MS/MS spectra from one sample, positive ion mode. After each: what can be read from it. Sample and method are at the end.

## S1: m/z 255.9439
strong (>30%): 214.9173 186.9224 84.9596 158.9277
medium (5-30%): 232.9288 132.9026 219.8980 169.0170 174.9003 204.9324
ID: Reads as inorganic or metal-containing ion. Confidence 0.80. tR 52 s.

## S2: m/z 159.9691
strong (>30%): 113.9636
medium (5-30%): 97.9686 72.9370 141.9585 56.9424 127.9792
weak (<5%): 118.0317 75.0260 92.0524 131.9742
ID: Reads as inorganic or metal-containing ion. Confidence 0.80. tR 48 s.

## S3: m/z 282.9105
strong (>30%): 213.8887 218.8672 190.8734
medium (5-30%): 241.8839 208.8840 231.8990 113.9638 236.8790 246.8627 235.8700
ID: Reads as inorganic or metal-containing ion. Confidence 0.80. tR 48 s.

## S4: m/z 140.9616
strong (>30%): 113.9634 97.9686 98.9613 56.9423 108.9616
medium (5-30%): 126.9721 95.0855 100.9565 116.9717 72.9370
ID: Reads as inorganic or metal-containing ion. Confidence 0.80. tR 48 s.

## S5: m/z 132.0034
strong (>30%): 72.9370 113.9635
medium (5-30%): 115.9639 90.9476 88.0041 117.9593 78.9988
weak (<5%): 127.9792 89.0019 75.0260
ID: Reads as inorganic or metal-containing ion. A better scan would help confirm this. Confidence 0.78. tR 50 s.

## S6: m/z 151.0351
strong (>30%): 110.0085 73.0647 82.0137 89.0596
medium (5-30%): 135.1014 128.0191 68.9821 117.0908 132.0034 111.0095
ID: No confident match or formula. tR 53 s.

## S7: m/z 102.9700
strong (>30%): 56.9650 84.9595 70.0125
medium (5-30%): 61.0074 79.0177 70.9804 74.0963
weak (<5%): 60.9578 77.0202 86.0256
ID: Precursor loses H2O to 84.9595, CH2O2 to 56.9650. tR 50 s.

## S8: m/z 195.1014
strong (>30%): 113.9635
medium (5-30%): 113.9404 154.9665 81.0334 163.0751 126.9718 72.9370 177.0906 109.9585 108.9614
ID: Ion C11H15O3+, likely [M+H]+ of C11H14O3; structure open. Some main peaks are unassigned, so the spectrum may be mixed. tR 48 s.

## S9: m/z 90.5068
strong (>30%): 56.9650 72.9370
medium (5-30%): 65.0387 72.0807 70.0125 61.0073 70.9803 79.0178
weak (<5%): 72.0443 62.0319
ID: Unassigned. tR 48 s.

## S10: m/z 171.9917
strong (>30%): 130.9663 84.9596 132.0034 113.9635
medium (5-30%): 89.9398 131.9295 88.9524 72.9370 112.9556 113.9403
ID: Reads as inorganic or metal-containing ion. Confidence 0.80. tR 50 s.

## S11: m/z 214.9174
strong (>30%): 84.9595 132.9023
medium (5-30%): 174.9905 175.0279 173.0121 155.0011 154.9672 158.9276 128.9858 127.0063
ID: Reads as inorganic or metal-containing ion. Confidence 0.80. tR 53 s.

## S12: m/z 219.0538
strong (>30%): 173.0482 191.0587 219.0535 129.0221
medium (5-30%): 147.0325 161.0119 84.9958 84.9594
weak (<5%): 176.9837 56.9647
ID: Reads as calcium adduct ion (CaC8H14NO2Na+). Confidence 0.72. tR 53 s.

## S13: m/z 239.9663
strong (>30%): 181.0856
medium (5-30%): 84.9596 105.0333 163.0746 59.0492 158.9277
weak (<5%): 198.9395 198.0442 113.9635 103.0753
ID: Reads as inorganic or metal-containing ion. A better scan would help confirm this. Confidence 0.78. tR 53 s.

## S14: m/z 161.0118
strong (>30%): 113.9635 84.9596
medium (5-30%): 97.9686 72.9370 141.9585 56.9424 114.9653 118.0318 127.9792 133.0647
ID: Reads as inorganic or metal-containing ion. Confidence 0.80. tR 50 s.

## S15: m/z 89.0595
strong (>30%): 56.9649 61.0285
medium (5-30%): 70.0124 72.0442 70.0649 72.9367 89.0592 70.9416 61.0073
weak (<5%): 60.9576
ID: Precursor loses C2H4 to 61.0285. Fragments with one fitting formula: 61.0285 C2H5O2+. tR 50 s.

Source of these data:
Listed for the study as a whole: Aspergillaceae sp., Meruliaceae sp.
MS platform: Q Exactive Plus
Extract: 50/50 methanol/water
Material: unwetted wood shavings
Project: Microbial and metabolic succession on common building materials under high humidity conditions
Tags: metabolomics, built environment, wood
